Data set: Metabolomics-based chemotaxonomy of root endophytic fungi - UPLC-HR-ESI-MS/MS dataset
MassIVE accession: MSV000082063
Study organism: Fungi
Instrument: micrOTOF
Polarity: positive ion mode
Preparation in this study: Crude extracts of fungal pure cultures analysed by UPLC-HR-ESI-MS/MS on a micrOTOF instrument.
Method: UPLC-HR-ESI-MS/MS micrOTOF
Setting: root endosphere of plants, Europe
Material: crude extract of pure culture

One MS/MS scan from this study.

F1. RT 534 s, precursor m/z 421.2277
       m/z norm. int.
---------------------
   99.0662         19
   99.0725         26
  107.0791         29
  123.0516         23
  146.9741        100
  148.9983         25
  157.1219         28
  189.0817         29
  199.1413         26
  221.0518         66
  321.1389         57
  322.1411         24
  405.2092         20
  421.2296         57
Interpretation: Best ion formula, uncertain: C18H39NaO7P+. Much of the strong signal is not assigned to this ion.
